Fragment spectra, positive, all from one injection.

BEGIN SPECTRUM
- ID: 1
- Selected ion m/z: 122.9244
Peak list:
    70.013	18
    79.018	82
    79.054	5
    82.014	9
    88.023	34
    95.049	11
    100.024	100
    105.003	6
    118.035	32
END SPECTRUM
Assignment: No annotation. Retention time: 0.9 min.

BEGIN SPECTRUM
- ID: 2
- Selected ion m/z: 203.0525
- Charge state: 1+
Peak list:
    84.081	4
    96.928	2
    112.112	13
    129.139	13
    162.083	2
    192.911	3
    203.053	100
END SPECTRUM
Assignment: Unknown. Retention time: 0.9 min.

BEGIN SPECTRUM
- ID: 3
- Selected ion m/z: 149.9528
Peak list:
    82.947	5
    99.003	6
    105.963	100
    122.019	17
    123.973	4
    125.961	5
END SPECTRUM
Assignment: Likely inorganic or metal-containing ion. Estimated probability 0.80. Retention time: 1.0 min.

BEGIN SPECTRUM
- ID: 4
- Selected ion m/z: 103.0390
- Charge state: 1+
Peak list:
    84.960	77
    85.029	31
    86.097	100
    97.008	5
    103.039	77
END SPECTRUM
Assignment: Neutral losses: H2O to 85.029. Retention time: 1.0 min.

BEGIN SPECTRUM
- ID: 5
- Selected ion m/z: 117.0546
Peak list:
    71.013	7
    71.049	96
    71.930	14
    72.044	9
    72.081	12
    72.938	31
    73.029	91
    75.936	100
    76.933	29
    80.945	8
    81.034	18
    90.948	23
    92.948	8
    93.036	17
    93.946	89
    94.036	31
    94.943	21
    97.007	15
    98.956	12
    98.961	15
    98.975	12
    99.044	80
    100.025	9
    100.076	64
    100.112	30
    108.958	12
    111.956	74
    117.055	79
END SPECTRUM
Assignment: Ion formula C5H9O3+; adduct and structure open. Retention time: 1.0 min.

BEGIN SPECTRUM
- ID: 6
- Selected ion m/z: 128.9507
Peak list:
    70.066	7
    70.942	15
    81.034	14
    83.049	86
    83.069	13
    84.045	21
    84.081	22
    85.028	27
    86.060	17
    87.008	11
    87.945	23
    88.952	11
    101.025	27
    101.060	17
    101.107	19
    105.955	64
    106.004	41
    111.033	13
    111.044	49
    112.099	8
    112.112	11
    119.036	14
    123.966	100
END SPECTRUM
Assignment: No confident match or formula. Retention time: 1.0 min.

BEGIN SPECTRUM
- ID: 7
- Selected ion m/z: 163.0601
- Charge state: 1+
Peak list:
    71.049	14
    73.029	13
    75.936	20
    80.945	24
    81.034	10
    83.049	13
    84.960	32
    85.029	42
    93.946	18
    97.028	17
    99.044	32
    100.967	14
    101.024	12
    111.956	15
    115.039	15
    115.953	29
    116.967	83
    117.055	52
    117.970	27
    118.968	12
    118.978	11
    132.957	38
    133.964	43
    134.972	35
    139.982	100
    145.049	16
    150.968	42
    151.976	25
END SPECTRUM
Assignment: Ion formula C6H11O5+; adduct and structure open. Much of the strong signal is not assigned to this ion. Retention time: 1.0 min.

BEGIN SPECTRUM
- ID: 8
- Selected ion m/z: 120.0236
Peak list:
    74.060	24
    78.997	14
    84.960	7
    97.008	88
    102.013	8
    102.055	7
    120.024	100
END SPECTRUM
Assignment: Unassigned. Retention time: 1.1 min.

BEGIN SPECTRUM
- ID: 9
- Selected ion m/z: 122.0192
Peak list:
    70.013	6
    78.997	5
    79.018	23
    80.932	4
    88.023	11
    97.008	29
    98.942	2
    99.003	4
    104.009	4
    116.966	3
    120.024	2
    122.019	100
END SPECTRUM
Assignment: Neutral losses: H2O to 104.009. Retention time: 1.1 min.

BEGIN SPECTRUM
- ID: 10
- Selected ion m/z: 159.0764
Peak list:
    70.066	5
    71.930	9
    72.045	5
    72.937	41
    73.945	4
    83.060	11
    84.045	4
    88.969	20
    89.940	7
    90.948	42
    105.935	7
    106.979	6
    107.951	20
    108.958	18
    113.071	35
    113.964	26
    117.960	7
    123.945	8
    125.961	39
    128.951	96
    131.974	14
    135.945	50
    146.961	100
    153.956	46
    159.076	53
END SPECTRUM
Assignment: Likely inorganic or metal-containing ion. Estimated probability 0.80. Retention time: 1.1 min.

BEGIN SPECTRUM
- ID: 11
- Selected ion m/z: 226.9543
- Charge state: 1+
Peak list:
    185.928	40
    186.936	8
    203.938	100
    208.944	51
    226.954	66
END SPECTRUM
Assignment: Likely inorganic or metal-containing ion. Estimated probability 0.80. Retention time: 1.1 min.

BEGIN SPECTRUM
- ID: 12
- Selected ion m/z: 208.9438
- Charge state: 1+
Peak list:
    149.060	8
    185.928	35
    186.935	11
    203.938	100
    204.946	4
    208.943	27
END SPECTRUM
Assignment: Likely inorganic or metal-containing ion. Estimated probability 0.80. Retention time: 1.1 min.

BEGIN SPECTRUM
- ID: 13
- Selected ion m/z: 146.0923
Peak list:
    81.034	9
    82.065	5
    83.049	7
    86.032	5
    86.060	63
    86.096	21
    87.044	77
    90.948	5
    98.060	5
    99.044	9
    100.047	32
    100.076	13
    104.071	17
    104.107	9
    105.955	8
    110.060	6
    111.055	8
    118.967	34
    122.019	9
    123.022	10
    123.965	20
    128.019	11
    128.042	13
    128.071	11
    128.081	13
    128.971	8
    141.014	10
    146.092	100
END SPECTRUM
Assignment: Likely formula C5H11N3O2 ([M+H]+, ion C5H12N3O2+). Retention time: 1.1 min.

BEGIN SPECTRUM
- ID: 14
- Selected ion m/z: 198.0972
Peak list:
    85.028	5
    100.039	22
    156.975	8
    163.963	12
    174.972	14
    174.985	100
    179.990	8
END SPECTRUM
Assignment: Unknown. Retention time: 1.2 min.

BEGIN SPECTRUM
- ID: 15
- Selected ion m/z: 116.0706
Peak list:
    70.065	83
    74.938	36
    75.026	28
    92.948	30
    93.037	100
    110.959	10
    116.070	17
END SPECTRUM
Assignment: Ion formula C5H10NO2+; adduct and structure open. Much of the strong signal is not assigned to this ion. Retention time: 1.2 min.

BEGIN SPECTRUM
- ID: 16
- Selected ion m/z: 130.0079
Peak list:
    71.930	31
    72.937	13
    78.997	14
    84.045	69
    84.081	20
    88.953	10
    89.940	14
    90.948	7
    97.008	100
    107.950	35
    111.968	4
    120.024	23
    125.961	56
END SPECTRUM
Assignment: No confident match or formula. Retention time: 1.2 min.

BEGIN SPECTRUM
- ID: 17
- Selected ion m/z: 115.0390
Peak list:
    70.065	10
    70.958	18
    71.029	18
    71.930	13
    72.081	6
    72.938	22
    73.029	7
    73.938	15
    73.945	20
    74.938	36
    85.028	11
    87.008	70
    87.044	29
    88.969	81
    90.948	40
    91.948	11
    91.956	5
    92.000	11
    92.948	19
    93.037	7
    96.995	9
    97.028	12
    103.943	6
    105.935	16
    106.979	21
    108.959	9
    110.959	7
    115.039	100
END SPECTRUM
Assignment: Neutral losses: H2O to 97.028, CO to 87.044, C2H4 to 87.008, CH2O to 85.028. Retention time: 1.2 min.

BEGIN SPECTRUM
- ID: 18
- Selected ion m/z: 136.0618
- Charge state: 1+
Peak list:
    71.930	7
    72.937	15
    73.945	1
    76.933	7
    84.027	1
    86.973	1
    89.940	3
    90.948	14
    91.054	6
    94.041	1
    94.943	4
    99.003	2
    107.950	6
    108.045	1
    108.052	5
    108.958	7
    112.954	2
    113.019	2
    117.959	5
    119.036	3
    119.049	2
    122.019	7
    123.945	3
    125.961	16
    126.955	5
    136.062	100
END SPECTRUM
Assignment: Ion formula probably C5H6N5+. Retention time: 1.2 min.

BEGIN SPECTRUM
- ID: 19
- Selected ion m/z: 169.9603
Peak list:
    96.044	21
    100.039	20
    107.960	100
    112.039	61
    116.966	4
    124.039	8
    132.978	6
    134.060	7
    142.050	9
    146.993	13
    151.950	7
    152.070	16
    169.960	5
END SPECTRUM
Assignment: No confident match or formula. Retention time: 1.2 min.

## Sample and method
Acquired on: Q Exactive
Study design: Validation of annotations of leucinostatins and streptomycins in culture extracts of a fungal symbiont (Penicillium/Ampelomyces). Authentic compounds were co-injected with the extract, with blank injections between samples.
Method: Q Exactive, Scherzo column
Run type: blank
Title: Fungal symbiont annotation validation
